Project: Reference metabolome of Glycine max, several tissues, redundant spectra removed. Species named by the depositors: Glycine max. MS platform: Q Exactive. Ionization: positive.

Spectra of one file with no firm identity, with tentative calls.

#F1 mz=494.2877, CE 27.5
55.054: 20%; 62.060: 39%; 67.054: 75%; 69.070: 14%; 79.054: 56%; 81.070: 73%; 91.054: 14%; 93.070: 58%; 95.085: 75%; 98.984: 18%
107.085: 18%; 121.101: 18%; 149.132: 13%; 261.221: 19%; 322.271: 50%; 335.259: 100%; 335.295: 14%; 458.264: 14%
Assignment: Tentatively the lipid LPE 18:2;O (C23H44NO8P, [M+H]+).
Peak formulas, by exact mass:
m/z 55.054 C4H7+
m/z 62.060 C2H8NO+
m/z 67.054 C5H7+
m/z 69.070 C5H9+
m/z 79.054 C6H7+
m/z 81.070 C6H9+
m/z 91.054 C7H7+
m/z 93.070 C7H9+
m/z 95.085 C7H11+
m/z 98.984 H4O4P+
m/z 107.085 C8H11+
m/z 121.101 C9H13+
m/z 149.132 C11H17+
m/z 261.221 C18H29O+
m/z 335.259 C21H35O3+
m/z 335.295 C22H39O2+

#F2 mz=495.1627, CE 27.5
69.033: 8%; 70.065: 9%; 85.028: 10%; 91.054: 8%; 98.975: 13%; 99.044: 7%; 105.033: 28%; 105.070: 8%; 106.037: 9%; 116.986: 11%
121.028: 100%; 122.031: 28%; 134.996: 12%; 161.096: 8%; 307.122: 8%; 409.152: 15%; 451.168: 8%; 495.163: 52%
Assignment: Low-mass fragments fit 105.070 C8H9+, 99.044 C5H7O2+, 91.054 C7H7+, 85.028 C4H5O2+, 70.065 C4H8N+, 69.033 C4H5O+. No confident formula. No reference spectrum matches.

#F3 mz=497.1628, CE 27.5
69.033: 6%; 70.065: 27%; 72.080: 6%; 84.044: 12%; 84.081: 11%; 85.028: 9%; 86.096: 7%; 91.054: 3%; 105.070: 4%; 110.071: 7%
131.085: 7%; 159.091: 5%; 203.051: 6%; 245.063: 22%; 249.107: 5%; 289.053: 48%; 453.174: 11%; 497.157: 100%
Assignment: Precursor loses CO2 to 453.174. Low-mass fragments fit 131.085 C10H11+, 110.071 C5H8N3+, 105.070 C8H9+, 91.054 C7H7+, 86.096 C5H12N+, 85.028 C4H5O2+, 84.081 C5H10N+, 84.044 C4H6NO+, 72.080 C4H10N+, 70.065 C4H8N+, 69.033 C4H5O+. No confident formula. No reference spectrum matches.

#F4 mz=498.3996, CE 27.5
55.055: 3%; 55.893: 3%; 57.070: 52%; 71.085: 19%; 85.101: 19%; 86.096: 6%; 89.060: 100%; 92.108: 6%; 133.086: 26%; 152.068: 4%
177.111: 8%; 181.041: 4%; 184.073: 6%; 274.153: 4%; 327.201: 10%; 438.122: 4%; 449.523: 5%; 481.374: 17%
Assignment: [M+NH4]+ of C25H52O8; a weak lead is CCCCCCCCCCCOCCOCCOCCOCCOCCOCCOCCO or something close to it. Likely class: Organooxygen compounds.
Peak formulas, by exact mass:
m/z 57.070 C4H9+
m/z 71.085 C5H11+
m/z 85.101 C6H13+
m/z 89.060 C4H9O2+
m/z 133.086 C6H13O3+
m/z 177.111 C8H17O4+
m/z 327.201 C14H31O8+
m/z 481.374 C25H53O8+
Possible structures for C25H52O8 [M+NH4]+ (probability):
CCCCCCCCCCCOCCOCCOCCOCCOCCOCCOCCO 0.68
not listed 0.32

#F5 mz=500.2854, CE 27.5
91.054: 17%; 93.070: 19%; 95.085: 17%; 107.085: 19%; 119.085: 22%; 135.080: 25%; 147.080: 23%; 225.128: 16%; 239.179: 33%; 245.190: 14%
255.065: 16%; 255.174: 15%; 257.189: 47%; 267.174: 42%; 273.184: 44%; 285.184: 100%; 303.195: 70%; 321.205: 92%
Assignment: Ion C25H42NO9+, likely [M+NH4]+ of C25H38O9; structure open.
Peak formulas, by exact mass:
m/z 91.054 C7H7+
m/z 93.070 C7H9+
m/z 95.085 C7H11+
m/z 107.085 C8H11+
m/z 119.085 C9H11+
m/z 135.080 C9H11O+
m/z 147.080 C10H11O+
m/z 225.128 C16H17O+
m/z 239.179 C18H23+
m/z 245.190 C17H25O+
m/z 255.065 C15H11O4+
m/z 255.174 C18H23O+
m/z 257.189 C18H25O+
m/z 267.174 C19H23O+
m/z 273.184 C18H25O2+
m/z 303.195 C19H27O3+
m/z 321.205 C19H29O4+

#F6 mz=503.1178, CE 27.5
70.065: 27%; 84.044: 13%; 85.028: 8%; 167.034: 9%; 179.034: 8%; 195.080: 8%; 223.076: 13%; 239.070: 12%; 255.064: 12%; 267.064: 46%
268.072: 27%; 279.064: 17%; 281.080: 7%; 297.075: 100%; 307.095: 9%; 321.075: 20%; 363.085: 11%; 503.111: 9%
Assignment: Formula candidates: C16H27N2O14S+ (score 0.85, explains 100%). Top candidate: [M+H]+ of C16H26N2O14S. Assuming C16H27N2O14S+: fragments: 363.085 C13H19N2O8S+, 321.075 C11H17N2O7S+, 307.095 C11H19N2O6S+, 297.075 C9H17N2O7S+, 281.080 C9H17N2O6S+, 279.064 C9H15N2O6S+, 223.076 C15H11O2+, 179.034 C9H7O4+, 167.034 C8H7O4+, 85.028 C4H5O2+, 84.044 C4H6NO+, 70.065 C4H8N+. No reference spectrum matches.

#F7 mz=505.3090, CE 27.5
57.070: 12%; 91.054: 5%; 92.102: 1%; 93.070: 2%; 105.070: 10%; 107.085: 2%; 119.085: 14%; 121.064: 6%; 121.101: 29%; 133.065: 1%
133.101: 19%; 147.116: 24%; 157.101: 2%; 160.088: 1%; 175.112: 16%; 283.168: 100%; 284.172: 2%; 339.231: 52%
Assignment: Formula candidates: C28H45N2O4S+ (score 0.75, explains 98%). Assuming C28H45N2O4S+: peaks explained: 175.112 C12H15O+, 147.116 C11H15+, 133.101 C10H13+, 121.101 C9H13+, 121.064 C8H9O+, 119.085 C9H11+, 105.070 C8H9+, 91.054 C7H7+, 57.070 C4H9+. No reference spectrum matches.

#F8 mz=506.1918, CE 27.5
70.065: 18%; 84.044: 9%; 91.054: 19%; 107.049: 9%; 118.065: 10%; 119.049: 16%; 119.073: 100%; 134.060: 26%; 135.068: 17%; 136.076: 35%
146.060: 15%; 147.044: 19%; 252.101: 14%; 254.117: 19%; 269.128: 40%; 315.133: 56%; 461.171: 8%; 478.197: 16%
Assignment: Tentative composition C27H28N3O7+. Likely class: Carboxylic acids and derivatives.
Peak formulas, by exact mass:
m/z 70.065 C4H8N+
m/z 84.044 C4H6NO+
m/z 91.054 C7H7+
m/z 107.049 C7H7O+
m/z 118.065 C8H8N+
m/z 119.049 C8H7O+
m/z 119.073 C8H9N+•
m/z 134.060 C8H8NO+
m/z 135.068 C8H9NO+•
m/z 136.076 C8H10NO+
m/z 146.060 C9H8NO+
m/z 147.044 C9H7O2+
m/z 252.101 C16H14NO2+
m/z 254.117 C16H16NO2+
m/z 269.128 C16H17N2O2+
m/z 315.133 C17H19N2O4+
m/z 461.171 C26H25N2O6+
m/z 478.197 C26H28N3O6+
Possible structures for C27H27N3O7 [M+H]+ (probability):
NC1Cc2ccc(O)c(c2)Oc2ccc(cc2)CC(C(=O)O)NC(=O)C(Cc2ccc(O)cc2)NC1=O (in silico) 0.12
not listed 0.88

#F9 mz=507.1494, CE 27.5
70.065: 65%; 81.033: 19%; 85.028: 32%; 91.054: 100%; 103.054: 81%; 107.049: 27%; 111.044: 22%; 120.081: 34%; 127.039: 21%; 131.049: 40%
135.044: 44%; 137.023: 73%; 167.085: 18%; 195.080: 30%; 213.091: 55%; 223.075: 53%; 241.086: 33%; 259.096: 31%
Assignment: Low-mass fragments fit 127.039 C6H7O3+, 120.081 C8H10N+, 111.044 C6H7O2+, 107.049 C7H7O+, 103.054 C8H7+, 91.054 C7H7+, 85.028 C4H5O2+, 81.033 C5H5O+, 70.065 C4H8N+. Formula candidates: C16H31N2O14S+ (score 0.15, explains 100%). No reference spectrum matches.

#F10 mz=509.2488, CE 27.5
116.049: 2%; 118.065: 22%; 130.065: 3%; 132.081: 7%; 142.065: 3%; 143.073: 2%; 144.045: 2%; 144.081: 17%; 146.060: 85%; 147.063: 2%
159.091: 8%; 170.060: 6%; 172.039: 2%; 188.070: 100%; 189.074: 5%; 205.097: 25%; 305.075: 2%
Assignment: Formula candidates: C25H37N2O9+ (score 0.58, explains 93%). Assuming C25H37N2O9+: fragment formulas: 205.097 C11H13N2O2+, 188.070 C11H10NO2+, 170.060 C11H8NO+, 159.091 C10H11N2+, 146.060 C9H8NO+, 144.081 C10H10N+, 132.081 C9H10N+, 118.065 C8H8N+. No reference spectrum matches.

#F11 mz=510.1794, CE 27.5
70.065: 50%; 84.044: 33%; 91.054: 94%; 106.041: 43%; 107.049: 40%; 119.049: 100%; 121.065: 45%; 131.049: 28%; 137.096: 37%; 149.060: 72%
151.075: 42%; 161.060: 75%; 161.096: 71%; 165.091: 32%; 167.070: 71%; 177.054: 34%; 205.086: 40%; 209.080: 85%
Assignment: Formula candidates: C18H33NNaO14+ (score 0.60, explains 100%); C24H32NO9S+ (score 0.36, explains 100%). Top candidate: [M+Na]+ of C18H33NO14. Assuming C18H33NNaO14+: fragment formulas: 209.080 C11H13O4+, 205.086 C12H13O3+, 177.054 C10H9O3+, 167.070 C9H11O3+, 165.091 C10H13O2+, 161.096 C11H13O+, 161.060 C10H9O2+, 151.075 C9H11O2+, 149.060 C9H9O2+, 137.096 C9H13O+, 131.049 C9H7O+, 121.065 C8H9O+, 119.049 C8H7O+, 107.049 C7H7O+, 91.054 C7H7+, 84.044 C4H6NO+, 70.065 C4H8N+. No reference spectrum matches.

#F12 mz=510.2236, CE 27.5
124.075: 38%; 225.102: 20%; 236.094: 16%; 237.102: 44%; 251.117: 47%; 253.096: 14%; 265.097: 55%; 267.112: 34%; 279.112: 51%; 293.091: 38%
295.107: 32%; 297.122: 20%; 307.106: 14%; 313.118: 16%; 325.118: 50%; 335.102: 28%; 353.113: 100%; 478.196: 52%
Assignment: Ion C27H32N3O7+, likely [M+H]+ of C27H31N3O7; structure open.
Peak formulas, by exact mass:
m/z 124.075 C7H10NO+
m/z 225.102 C14H13N2O+
m/z 236.094 C15H12N2O+•
m/z 237.102 C15H13N2O+
m/z 251.117 C16H15N2O+
m/z 253.096 C15H13N2O2+
m/z 265.097 C16H13N2O2+
m/z 267.112 C16H15N2O2+
m/z 279.112 C17H15N2O2+
m/z 293.091 C17H13N2O3+
m/z 295.107 C17H15N2O3+
m/z 297.122 C17H17N2O3+
m/z 307.106 C15H17NO6+•
m/z 313.118 C17H17N2O4+
m/z 325.118 C18H17N2O4+
m/z 335.102 C19H15N2O4+
m/z 353.113 C19H17N2O5+
m/z 478.196 C26H28N3O6+

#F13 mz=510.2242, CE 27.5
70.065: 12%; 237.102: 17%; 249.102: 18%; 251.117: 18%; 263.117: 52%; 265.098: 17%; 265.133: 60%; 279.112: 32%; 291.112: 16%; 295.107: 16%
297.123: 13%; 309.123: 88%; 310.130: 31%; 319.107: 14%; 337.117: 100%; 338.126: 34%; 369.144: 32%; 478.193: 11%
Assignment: Tentative composition C27H32N3O7+.
Peak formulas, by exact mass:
m/z 70.065 C4H8N+
m/z 237.102 C15H13N2O+
m/z 249.102 C16H13N2O+
m/z 251.117 C16H15N2O+
m/z 263.117 C17H15N2O+
m/z 265.098 C16H13N2O2+
m/z 265.133 C17H17N2O+
m/z 279.112 C17H15N2O2+
m/z 291.112 C18H15N2O2+
m/z 295.107 C17H15N2O3+
m/z 297.123 C17H17N2O3+
m/z 309.123 C18H17N2O3+
m/z 310.130 C18H18N2O3+•
m/z 319.107 C19H15N2O3+
m/z 337.117 C19H17N2O4+
m/z 338.126 C19H18N2O4+•
m/z 369.144 C20H21N2O5+

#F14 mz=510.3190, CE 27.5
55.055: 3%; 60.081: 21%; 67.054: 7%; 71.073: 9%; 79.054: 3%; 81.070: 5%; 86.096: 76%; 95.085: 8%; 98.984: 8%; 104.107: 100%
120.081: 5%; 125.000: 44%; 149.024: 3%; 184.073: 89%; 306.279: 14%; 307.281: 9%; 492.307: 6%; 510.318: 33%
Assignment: Tentatively the lipid LPC 16:1;O (C24H48NO8P, [M+H]+).
Peak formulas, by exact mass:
m/z 60.081 C3H10N+
m/z 67.054 C5H7+
m/z 81.070 C6H9+
m/z 86.096 C5H12N+
m/z 95.085 C7H11+
m/z 98.984 H4O4P+
m/z 104.107 C5H14NO+
m/z 120.081 C8H10N+
m/z 125.000 C2H6O4P+
m/z 184.073 C5H15NO4P+
m/z 306.279 C20H36NO+
m/z 492.307 C24H47NO7P+
m/z 510.318 C24H49NO8P+ (precursor)

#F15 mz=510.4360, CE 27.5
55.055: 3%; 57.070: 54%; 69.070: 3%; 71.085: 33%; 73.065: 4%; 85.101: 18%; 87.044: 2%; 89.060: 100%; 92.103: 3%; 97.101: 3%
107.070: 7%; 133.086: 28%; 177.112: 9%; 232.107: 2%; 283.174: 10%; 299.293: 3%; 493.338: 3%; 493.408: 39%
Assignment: [M+NH4]+ of C27H56O7; a weak lead is CCCCCCCCCCCCCCCOCCOCCOCCOCCOCCOCCO or something close to it. Likely class: Organooxygen compounds.
Peak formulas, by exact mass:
m/z 57.070 C4H9+
m/z 71.085 C5H11+
m/z 73.065 C4H9O+
m/z 85.101 C6H13+
m/z 107.070 C4H11O3+
m/z 283.174 C12H27O7+
m/z 493.408 C27H57O7+
Possible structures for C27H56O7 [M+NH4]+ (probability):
CCCCCCCCCCCCCCCOCCOCCOCCOCCOCCOCCO 0.57
not listed 0.43
